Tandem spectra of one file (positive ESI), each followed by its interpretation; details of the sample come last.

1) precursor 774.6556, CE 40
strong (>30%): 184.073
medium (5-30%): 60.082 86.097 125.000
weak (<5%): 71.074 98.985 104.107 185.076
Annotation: Likely the lipid SM 39:1;O2 (C44H89N2O6P, [M+H]+). The selected precursor is its M+1 isotope peak. The spectrum may be mixed. RT = 13.4 min

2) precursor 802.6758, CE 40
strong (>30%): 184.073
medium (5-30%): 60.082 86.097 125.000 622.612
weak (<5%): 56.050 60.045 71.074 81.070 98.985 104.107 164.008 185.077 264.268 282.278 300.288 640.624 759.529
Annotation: Fragments with one fitting formula: 86.097 C5H12N+, 60.082 C3H10N+. No formula scored well. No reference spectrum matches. The spectrum may be mixed. RT = 13.4 min

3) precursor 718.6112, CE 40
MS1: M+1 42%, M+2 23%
strong (>30%): 184.073 [C5H15NO4P+]
medium (5-30%): 60.082 [C3H10N+] 86.097 [C5H12N+] 125.000 [C2H6O4P+]
weak (<5%): 71.074 98.984 104.107 718.604
Annotation: Best ion formula, uncertain: C41H85NO6P+. RT = 13.4 min

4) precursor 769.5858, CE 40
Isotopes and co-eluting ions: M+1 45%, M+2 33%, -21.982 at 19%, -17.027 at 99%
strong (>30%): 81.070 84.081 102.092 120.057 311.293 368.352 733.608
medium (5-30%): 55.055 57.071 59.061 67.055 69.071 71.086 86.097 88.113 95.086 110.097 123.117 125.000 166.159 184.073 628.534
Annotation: Fragments with one fitting formula: 166.159 C11H20N+, 123.117 C9H15+, 110.097 C7H12N+, 95.086 C7H11+, 88.113 C5H14N+, 86.097 C5H12N+, 84.081 C5H10N+, 81.070 C6H9+, 71.086 C5H11+, 69.071 C5H9+, 67.055 C5H7+, 59.061 C2H7N2+, 57.071 C4H9+, 55.055 C4H7+. Commonly read as 84.081 (lysine or pipecolate immonium), though other structures fit. No formula scored well. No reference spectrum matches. RT = 13.4 min

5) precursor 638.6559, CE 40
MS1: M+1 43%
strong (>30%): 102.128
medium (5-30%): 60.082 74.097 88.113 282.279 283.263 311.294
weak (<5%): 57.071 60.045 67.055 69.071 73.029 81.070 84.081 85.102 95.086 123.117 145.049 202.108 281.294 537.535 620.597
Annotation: Fragments with one fitting formula: 102.128 C6H16N+, 88.113 C5H14N+, 74.097 C4H12N+, 60.082 C3H10N+. Formula candidates: C45H84N+ (66% of fragment height). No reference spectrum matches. RT = 13.4 min

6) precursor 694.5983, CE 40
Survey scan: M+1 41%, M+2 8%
strong (>30%): 88.113 [C5H14N+]
medium (5-30%): 60.082 [C3H10N+] 102.128 [C6H16N+]
weak (<5%): 67.070 171.805 303.196 663.455
Annotation: Best ion formula, uncertain: C42H80NO6+. Another ion of the same compound would help confirm this. RT = 13.4 min

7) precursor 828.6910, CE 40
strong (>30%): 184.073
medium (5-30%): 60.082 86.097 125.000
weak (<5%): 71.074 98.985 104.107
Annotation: Fragments with one fitting formula: 86.097 C5H12N+, 60.082 C3H10N+. No formula scored well. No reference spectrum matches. The spectrum may be mixed. RT = 13.4 min

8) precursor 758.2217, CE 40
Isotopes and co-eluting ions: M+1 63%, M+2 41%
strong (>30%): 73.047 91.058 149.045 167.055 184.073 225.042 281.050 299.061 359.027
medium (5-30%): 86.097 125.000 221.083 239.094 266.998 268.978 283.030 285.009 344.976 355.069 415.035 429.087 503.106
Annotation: Fragments with one fitting formula: 86.097 C5H12N+. No formula scored well. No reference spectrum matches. RT = 13.4 min

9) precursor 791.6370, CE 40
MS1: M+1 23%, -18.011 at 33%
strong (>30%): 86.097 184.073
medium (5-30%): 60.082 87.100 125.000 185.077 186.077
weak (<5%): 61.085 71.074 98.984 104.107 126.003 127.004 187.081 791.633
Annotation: The ion is C44H89NO8P+. Class: Glycerophospholipids. The selected precursor is its M+1 isotope peak. RT = 13.4 min

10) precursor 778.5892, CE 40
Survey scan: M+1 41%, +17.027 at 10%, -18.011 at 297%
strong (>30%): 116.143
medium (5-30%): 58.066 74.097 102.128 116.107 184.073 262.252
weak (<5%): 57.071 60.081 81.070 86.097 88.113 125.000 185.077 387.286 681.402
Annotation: Fragments with one fitting formula: 116.143 C7H18N+, 102.128 C6H16N+, 74.097 C4H12N+, 58.066 C3H8N+. No formula scored well. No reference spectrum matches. RT = 13.4 min

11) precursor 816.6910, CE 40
strong (>30%): 184.073
medium (5-30%): 60.082 [C3H10N+] 86.097 [C5H12N+] 125.000 [C2H6O4P+] 185.076
weak (<5%): 71.074 87.100 98.985 104.107 186.077
Annotation: A weak lead: SM 39:0;O2, C44H91N2O6P, [M+CH3CN+H]+. Another ion of the same compound would help confirm this. The spectrum may be mixed. RT = 13.4 min

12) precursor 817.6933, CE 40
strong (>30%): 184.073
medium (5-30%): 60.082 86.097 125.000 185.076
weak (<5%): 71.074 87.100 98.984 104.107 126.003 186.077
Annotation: Fragments with one fitting formula: 86.097 C5H12N+, 60.082 C3H10N+. No formula scored well. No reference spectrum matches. The spectrum may be mixed. RT = 13.4 min

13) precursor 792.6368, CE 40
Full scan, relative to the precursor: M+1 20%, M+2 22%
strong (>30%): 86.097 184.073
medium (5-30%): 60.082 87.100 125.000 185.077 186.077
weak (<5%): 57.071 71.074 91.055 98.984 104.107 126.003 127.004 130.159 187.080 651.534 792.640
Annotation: The ion is C44H89NO8P+. Class: Glycerophospholipids. The selected precursor is its M+2 isotope peak. RT = 13.5 min

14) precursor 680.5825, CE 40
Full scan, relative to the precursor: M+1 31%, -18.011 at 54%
strong (>30%): 81.070 [C6H9+] 102.092 311.294 [C20H39O2+] 368.351 [C23H46NO2+] 680.581 [C41H78NO6+ precursor]
medium (5-30%): 57.071 [C4H9+] 58.066 67.055 [C5H7+] 71.086 [C5H11+] 84.081 88.113 95.086 [C7H11+] 101.024 [C4H5O3+] 123.117 [C9H15+] 327.078 383.141 439.202 495.267 607.390 663.451
weak (<5%): 62.061 79.055 [C6H7+]
Annotation: Best ion formula, uncertain: C41H78NO6+. This spectrum alone may not be enough to confirm it. RT = 13.5 min

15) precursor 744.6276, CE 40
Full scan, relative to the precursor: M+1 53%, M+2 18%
strong (>30%): 184.073 [C5H15NO4P+]
medium (5-30%): 86.097 [C5H12N+] 102.128 [C6H16N+] 125.000 [C2H6O4P+]
weak (<5%): 60.082 [C3H10N+] 71.074 81.071 88.112 98.985 104.107 230.104 251.846 493.862 603.536
Annotation: Best ion formula, uncertain: C43H87NO6P+. RT = 13.5 min.
Structure candidates for C43H87NO6P [M]+, most likely first: 0.13 CCCCCCCCCCCCCCCCCC(=O)C(COP(=O)(O)OCC[N+](C)(C)C)C(=O)CCCCCCCCCCCCCCCCC; 0.87 none of these

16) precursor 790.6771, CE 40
strong (>30%): 184.073
medium (5-30%): 60.082 [C3H10N+] 86.097 [C5H12N+] 125.000 [C2H6O4P+] 185.076
weak (<5%): 71.074 87.100 98.984 104.107 186.077
Annotation: Best ion formula, uncertain: C44H93N3O6P+. Another ion of the same compound would help confirm this. The spectrum may be mixed. RT = 13.5 min

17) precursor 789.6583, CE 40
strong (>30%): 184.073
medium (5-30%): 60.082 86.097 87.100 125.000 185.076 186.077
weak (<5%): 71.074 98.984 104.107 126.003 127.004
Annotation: Fragments with one fitting formula: 86.097 C5H12N+, 60.082 C3H10N+. No formula scored well. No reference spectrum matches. The spectrum may be mixed. RT = 13.5 min

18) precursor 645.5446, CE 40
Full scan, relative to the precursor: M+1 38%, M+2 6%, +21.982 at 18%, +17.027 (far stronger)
strong (>30%): 67.055 [C5H7+] 81.070 [C6H9+] 91.055 [C7H7+] 203.179 [C15H23+] 269.226 [C20H29+] 287.236 [C20H31O+] 341.304 [C21H41O3+]
medium (5-30%): 57.071 [C4H9+] 71.086 [C5H11+] 79.055 [C6H7+] 93.070 [C7H9+] 95.086 [C7H11+] 105.070 [C8H9+] 119.086 [C9H11+] 121.101 [C9H13+] 131.085 [C10H11+] 133.101 [C10H13+] 171.116 [C13H15+] 185.132 [C14H17+] 189.163 [C14H21+] 361.273 [C23H37O3+] 645.545 [C41H73O5+ precursor]
Annotation: Best ion formula, uncertain: C41H73O5+. RT = 13.5 min

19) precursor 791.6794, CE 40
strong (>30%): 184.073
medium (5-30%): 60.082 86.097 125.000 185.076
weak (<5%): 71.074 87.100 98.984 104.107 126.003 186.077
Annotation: A weak lead: SM 40:0;O2, C45H93N2O6P, [M+H]+. The selected precursor is its M+2 isotope peak. The spectrum may be mixed. RT = 13.5 min

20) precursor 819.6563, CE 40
strong (>30%): 184.073 [C5H15NO4P+]
medium (5-30%): 60.082 [C3H10N+] 86.097 [C5H12N+] 125.000 [C2H6O4P+] 185.077 186.077
weak (<5%): 71.074 87.100 98.985 [H4O4P+] 104.107 126.003 127.004 187.081 819.652 [C45H92N2O8P+ precursor]
Annotation: Likely formula C45H88NO8P ([M+NH4]+, ion C45H92N2O8P+). The spectrum may be mixed. RT = 13.5 min

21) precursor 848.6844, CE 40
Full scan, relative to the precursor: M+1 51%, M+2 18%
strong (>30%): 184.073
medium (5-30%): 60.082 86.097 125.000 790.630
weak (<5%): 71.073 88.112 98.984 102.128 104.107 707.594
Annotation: Fragments with one fitting formula: 86.097 C5H12N+, 60.082 C3H10N+. No formula scored well. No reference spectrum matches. RT = 13.5 min

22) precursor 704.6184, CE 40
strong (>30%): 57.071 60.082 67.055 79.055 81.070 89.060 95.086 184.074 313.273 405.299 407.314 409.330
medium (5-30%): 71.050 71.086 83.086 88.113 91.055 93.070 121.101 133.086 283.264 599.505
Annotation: Fragments with one fitting formula: 121.101 C9H13+, 95.086 C7H11+, 93.070 C7H9+, 91.055 C7H7+, 89.060 C4H9O2+, 88.113 C5H14N+, 83.086 C6H11+, 81.070 C6H9+, 79.055 C6H7+, 71.086 C5H11+, 71.050 C4H7O+, 67.055 C5H7+, 60.082 C3H10N+, 57.071 C4H9+. Commonly read as 91.055 (benzyl or tropylium), 89.060 (polyethylene glycol unit), though other structures fit. No formula scored well. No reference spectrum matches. The spectrum may be mixed. RT = 13.5 min

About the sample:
Organism or sample type: Mus musculus
Instrument: Thermo Q Exactive Plus Orbitrap
Sample metadata: genotype: Fgf21 floxed control (wild type); treatment: sham surgery (control); time: 2 weeks post-surgery; material: heart; method: positive ion mode, reversed phase C18; surgery: Sham
Study: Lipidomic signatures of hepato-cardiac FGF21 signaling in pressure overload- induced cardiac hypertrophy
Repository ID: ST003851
